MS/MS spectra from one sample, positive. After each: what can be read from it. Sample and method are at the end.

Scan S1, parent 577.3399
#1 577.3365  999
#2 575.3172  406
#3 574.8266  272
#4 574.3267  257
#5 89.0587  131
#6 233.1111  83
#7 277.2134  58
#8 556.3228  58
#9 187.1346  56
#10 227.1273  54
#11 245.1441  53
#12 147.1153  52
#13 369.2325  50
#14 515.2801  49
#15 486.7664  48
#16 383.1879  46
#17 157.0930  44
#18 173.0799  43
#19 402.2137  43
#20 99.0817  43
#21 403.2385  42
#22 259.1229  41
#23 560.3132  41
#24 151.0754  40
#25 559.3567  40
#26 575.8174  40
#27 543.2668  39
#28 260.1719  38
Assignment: Tentative composition C32H49O9+. This scan alone may not settle the call. Retention time: 4.4 min.

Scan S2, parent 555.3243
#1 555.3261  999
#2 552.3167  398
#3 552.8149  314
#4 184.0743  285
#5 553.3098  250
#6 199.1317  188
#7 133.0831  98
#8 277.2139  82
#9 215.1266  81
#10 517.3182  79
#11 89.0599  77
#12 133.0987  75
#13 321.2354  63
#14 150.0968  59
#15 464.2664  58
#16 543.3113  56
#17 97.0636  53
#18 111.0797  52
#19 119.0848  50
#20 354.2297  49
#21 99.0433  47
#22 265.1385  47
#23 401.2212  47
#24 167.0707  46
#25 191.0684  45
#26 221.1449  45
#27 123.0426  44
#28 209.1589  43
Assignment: Small ions: 167.0707 C9H11O3+, 119.0848 C9H11+, 89.0599 C4H9O2+. No confident formula. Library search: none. Retention time: 4.4 min.

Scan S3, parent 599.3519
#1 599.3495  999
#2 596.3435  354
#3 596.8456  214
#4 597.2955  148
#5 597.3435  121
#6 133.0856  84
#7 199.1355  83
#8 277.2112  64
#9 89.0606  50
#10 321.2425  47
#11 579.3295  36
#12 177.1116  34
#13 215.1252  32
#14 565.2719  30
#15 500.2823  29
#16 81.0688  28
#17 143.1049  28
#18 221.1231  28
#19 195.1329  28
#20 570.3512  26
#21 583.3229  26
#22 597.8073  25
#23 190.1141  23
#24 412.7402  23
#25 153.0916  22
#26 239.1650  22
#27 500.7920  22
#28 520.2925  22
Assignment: Small ions: 153.0916 C9H13O2+, 133.0856 C6H13O3+. No confident formula. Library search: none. Retention time: 4.4 min.

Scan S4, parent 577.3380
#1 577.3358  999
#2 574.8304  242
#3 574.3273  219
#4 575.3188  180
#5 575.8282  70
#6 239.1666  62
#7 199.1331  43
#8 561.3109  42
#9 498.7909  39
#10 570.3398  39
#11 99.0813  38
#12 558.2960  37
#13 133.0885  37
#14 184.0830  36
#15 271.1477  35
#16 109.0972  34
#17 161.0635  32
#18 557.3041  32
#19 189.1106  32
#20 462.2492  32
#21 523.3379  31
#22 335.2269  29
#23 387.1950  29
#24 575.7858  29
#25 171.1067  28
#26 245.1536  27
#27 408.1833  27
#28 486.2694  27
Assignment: Tentative composition C32H49O9+. This scan alone may not settle the call. Retention time: 4.4 min.

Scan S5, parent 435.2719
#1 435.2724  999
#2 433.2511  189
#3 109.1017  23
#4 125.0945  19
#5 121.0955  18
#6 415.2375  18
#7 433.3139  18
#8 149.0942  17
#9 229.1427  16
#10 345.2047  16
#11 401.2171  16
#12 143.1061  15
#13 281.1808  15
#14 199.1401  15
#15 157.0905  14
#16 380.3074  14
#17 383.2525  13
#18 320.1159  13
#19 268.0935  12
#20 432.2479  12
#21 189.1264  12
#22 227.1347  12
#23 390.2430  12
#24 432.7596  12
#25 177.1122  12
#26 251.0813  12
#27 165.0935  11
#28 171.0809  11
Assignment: Tentative composition C23H40NaO6+. This scan alone may not settle the call. Retention time: 4.4 min.

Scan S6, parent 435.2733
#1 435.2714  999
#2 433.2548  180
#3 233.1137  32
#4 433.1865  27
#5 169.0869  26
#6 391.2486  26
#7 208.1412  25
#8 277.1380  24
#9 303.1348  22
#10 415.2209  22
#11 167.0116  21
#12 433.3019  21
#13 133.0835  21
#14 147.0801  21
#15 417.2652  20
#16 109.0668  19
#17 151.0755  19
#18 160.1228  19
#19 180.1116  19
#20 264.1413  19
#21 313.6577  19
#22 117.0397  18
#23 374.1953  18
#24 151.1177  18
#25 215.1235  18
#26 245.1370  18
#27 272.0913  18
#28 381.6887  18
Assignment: Tentative composition C23H40NaO6+. This scan alone may not settle the call. Retention time: 4.4 min.

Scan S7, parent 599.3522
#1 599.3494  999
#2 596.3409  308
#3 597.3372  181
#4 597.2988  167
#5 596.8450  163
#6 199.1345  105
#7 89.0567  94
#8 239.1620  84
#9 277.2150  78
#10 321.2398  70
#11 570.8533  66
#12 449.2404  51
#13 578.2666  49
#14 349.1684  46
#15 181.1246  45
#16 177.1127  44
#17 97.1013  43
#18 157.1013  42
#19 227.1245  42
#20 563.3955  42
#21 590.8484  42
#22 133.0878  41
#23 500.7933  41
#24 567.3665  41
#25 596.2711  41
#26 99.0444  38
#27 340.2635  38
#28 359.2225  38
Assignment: Small ions: 157.1013 C12H13+, 99.0444 C5H7O2+, 97.1013 C7H13+. No confident formula. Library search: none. Retention time: 4.4 min.

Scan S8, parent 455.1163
#1 285.0202  999 <C10H10ClN4O2S+ loss of C9H14O3>
#2 282.0989  263
#3 287.0187  233 <C9H8ClN4O5+ loss of C10H16S>
#4 156.0100  191 <C4H4N4OS+•>
#5 455.1115  140 <precursor>
#6 453.2635  137
#7 452.2708  102
#8 326.1023  93 <C18H16NO5+ loss of CH8ClN3S>
#9 130.0139  91 <C4H4NO4+>
#10 286.0227  72
#11 157.1132  63
#12 300.1102  61 <C13H19ClN3O3+ loss of C6H5NO2S>
#13 284.0948  59
#14 302.1078  56 <C13H21ClN3OS+ loss of C6H3NO4>
#15 439.2397  53
#16 278.1402  48
#17 439.2978  46
#18 108.0409  45
#19 303.1155  45
#20 89.0599  43
#21 123.0797  43 <C8H11O+>
#22 133.0815  43
#23 132.0165  42
#24 157.1309  42
#25 435.2904  42
#26 171.1008  41 <C9H15O3+>
#27 349.1705  40
#28 163.1257  39
Assignment: Likely formula C19H23ClN4O5S ([M+H]+, ion C19H24ClN4O5S+). (p = 0.77). Retention time: 4.4 min.
Possible structures for C19H23ClN4O5S [M+H]+ (probability): 18% O=C(O)CCCCCCCC(=O)Nc1ccc(S(=O)(=O)Nc2ccc(Cl)nn2)cc1 (in silico) | 82% not listed

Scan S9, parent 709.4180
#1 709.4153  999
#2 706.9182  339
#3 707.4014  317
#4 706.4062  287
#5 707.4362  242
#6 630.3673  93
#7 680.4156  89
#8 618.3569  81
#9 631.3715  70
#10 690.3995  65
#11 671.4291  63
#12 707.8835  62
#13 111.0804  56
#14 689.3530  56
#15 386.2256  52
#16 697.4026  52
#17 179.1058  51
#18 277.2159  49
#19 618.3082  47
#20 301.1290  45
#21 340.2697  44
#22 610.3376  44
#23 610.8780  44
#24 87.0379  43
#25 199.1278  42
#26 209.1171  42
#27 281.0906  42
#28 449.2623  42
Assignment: Neutral losses: C6H6 to 631.3715. Small ions: 111.0804 C7H11O+. No confident formula. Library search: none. Retention time: 4.4 min.

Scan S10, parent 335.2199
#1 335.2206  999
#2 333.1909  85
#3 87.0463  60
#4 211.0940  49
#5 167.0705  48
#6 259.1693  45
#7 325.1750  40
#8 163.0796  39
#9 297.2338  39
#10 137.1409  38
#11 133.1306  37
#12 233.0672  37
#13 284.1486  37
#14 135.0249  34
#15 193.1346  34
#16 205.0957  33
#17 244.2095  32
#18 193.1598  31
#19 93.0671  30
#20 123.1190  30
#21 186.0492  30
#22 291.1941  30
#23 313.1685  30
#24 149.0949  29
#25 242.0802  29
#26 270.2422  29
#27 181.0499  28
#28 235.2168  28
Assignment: Tentative composition C18H32NaO4+. This scan alone may not settle the call. Retention time: 4.5 min.

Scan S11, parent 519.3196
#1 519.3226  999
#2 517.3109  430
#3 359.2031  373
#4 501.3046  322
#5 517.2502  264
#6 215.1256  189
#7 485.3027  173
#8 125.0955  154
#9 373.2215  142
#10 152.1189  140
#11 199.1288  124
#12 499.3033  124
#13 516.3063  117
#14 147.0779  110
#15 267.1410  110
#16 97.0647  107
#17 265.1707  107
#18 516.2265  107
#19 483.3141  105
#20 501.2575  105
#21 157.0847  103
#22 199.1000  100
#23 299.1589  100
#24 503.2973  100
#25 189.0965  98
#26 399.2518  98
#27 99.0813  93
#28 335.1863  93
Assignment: Small ions: 97.0647 C6H9O+. No confident formula. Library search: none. Retention time: 4.5 min.

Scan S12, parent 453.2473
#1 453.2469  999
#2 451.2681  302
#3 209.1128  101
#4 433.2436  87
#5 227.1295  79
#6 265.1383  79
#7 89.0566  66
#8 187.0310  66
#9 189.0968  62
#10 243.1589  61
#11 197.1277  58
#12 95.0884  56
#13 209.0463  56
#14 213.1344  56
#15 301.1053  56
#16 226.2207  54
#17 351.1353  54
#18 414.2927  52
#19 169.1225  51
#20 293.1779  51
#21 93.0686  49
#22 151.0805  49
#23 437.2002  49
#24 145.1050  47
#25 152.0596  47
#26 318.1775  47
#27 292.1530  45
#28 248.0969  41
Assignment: Small ions: 169.1225 C10H17O2+. No confident formula. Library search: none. Retention time: 4.5 min.

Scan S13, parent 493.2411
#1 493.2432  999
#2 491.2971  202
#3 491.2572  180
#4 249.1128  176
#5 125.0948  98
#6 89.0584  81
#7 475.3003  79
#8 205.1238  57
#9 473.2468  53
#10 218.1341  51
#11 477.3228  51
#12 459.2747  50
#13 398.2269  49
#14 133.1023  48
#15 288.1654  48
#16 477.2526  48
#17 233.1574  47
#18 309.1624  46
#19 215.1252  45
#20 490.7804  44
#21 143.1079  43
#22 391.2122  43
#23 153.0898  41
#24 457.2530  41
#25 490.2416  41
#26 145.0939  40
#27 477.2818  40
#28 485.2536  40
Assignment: Tentative composition C24H38NaO9+. This ion alone may not settle the call. Retention time: 4.5 min.

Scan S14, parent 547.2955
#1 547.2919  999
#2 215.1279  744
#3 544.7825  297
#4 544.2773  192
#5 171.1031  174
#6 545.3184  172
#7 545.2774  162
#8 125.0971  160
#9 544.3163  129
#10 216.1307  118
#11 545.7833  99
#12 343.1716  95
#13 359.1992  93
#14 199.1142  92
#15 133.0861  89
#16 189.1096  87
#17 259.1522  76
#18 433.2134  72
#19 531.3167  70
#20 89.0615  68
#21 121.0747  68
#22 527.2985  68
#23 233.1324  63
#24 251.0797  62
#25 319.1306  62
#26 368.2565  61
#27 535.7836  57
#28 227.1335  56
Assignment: Small ions: 133.0861 C6H13O3+. No confident formula. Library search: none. Retention time: 4.6 min.

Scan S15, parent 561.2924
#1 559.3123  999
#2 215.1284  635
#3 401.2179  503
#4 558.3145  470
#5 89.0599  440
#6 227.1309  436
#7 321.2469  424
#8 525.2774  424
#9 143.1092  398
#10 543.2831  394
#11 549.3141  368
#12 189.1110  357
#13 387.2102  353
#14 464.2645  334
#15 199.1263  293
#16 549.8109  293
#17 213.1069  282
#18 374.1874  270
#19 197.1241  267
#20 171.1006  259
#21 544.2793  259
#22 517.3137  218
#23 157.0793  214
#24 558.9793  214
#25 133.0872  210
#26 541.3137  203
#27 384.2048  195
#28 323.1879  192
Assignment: Neutral losses: H2O to 543.2831. Small ions: 89.0599 C4H9O2+. No confident formula. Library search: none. Retention time: 4.6 min.

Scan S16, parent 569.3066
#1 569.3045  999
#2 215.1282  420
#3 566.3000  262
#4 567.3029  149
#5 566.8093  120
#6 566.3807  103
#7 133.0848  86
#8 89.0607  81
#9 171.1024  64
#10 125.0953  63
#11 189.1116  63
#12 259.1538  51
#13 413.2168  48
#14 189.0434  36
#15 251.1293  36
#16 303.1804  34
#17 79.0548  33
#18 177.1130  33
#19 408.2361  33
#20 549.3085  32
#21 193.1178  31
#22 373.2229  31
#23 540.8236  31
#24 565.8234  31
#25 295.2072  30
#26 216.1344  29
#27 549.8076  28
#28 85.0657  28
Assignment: Small ions: 79.0548 C6H7+. No confident formula. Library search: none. Retention time: 4.6 min.

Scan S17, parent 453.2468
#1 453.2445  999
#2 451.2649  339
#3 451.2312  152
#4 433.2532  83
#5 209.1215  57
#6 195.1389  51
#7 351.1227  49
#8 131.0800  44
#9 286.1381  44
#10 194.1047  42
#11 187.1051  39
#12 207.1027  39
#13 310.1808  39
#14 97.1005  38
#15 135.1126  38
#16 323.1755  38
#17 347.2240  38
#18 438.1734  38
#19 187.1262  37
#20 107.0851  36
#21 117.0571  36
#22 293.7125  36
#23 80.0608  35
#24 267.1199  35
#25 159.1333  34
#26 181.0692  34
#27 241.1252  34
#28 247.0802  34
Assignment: Small ions: 135.1126 C5H15N2O2+, 107.0851 C8H11+, 97.1005 C7H13+. No confident formula. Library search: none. Retention time: 4.6 min.

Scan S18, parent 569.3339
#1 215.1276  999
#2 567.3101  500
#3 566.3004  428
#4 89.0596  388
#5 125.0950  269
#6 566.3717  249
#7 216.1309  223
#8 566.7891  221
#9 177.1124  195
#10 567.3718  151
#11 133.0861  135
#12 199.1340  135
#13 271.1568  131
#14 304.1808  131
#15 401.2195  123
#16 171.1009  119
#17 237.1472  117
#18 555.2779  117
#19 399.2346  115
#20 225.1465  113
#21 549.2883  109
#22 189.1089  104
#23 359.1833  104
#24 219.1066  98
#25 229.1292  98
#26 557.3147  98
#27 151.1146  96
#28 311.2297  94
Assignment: Tentative composition C30H49O10+. This scan alone may not settle the call. Retention time: 4.6 min.

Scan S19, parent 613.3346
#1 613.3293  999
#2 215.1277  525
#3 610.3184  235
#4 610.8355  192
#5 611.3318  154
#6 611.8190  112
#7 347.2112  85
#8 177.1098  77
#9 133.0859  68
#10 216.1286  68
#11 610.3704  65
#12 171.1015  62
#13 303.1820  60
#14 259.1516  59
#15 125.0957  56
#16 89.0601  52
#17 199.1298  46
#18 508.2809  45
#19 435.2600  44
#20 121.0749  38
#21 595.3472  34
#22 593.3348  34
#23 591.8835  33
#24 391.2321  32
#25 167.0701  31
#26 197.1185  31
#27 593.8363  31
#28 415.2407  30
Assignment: Small ions: 171.1015 C9H15O3+, 133.0859 C6H13O3+, 89.0601 C4H9O2+. No confident formula. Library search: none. Retention time: 4.6 min.
